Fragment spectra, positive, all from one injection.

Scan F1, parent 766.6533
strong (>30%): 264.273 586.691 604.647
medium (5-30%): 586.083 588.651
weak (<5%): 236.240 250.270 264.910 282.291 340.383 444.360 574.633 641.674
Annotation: Ion formula probably C46H88NO7+. Much of the strong signal is not assigned to this ion. Elutes at 23.3 min.

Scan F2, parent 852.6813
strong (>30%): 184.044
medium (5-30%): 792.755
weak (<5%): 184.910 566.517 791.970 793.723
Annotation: Ion formula probably C50H95NO7P+. This scan alone may not settle the call. Elutes at 23.8 min.

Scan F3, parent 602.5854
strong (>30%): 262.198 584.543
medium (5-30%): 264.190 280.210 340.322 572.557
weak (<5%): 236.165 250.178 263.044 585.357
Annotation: The ion is C40H76NO2+. This scan alone may not settle the call. Much of the strong signal is not assigned to this ion. Elutes at 23.5 min.

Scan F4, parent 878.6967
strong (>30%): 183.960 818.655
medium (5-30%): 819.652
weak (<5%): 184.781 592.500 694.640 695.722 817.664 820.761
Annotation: Ion formula probably C52H97NO7P+. This scan alone may not settle the call. Much of the strong signal is not assigned to this ion. Elutes at 23.8 min.

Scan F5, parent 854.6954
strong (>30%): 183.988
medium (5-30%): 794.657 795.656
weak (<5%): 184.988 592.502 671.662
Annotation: Ion formula probably C50H97NO7P+. This scan alone may not settle the call. Elutes at 23.8 min.

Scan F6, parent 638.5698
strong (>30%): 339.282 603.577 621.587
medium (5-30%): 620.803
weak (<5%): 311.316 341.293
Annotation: Ion formula probably C39H76NO5+. This scan alone may not settle the call. Much of the strong signal is not assigned to this ion. Elutes at 23.2 min.

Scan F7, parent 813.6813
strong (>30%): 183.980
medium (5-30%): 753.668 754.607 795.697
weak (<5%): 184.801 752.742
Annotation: Ion formula probably C47H94N2O6P+. This scan alone may not settle the call. Elutes at 23.4 min.

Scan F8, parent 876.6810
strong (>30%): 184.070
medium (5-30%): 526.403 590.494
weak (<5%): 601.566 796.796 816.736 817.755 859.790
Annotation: Ion formula probably C52H95NO7P+. Elutes at 23.5 min.

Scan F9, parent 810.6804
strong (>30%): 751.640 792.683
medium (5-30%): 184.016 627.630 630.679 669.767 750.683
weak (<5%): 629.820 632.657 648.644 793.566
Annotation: Ion formula probably C48H92NO8+. This scan alone may not settle the call. Elutes at 23.3 min.

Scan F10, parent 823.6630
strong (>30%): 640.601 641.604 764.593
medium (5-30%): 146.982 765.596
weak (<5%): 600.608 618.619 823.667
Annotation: Likely formula C46H93N2O6P ([M+Na]+, ion C46H93N2NaO6P+). Class: Sphingolipids. Elutes at 23.5 min.
Assigned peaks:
146.982: C2H5NaO4P+
764.593: C43H84NNaO6P+ loss of C3H9N
823.667: C46H93N2NaO6P+ precursor

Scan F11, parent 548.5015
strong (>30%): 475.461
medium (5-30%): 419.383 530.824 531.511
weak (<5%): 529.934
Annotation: The ion is C35H66NO3+. This scan alone may not settle the call. Much of the strong signal is not assigned to this ion. Elutes at 23.2 min.

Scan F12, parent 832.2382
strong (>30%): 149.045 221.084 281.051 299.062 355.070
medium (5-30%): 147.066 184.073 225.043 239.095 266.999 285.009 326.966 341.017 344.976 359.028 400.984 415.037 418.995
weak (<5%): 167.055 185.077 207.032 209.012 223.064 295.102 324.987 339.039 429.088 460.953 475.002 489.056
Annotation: By mass alone: 149.045 C5H9O5+, 147.066 C6H11O4+. Elutes at 23.4 min.

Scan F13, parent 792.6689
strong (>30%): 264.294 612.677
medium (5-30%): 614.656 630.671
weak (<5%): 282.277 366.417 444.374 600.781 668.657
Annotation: The ion is C48H90NO7+. This scan alone may not settle the call. Elutes at 23.3 min.

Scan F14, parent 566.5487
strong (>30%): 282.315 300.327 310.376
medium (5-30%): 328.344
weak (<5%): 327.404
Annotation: Likely formula C36H71NO3 ([M+H]+, ion C36H72NO3+). Elutes at 23.3 min.
Assigned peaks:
282.315: C19H40N+
300.327: C19H42NO+
Possible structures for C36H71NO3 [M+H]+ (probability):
CCCCCCCCCCCCCCCCCCC(NC(=O)CCCCCCCCCCCCCCC)C(=O)O (in silico) 0.13
other 0.87

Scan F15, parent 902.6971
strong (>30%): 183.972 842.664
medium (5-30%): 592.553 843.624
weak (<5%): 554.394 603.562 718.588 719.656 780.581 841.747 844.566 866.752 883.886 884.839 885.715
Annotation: Ion formula probably C54H97NO7P+. This scan alone may not settle the call. Much of the strong signal is not assigned to this ion. Elutes at 23.4 min.

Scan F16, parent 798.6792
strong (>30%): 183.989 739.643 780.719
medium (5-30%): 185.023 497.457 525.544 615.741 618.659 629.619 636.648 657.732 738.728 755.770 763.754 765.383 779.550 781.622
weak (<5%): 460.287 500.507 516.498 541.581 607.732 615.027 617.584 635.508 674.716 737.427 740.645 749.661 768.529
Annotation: The ion is C47H92NO8+. This scan alone may not settle the call. Elutes at 23.9 min.

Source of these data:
Species: Homo sapiens
Instrument: LTQ Velos ETD
Sample: material: blood plasma; method: LC-MS/MS lipidomics positive mode; clinical group: undiagnosed disease network participant (proband or relative)
Project: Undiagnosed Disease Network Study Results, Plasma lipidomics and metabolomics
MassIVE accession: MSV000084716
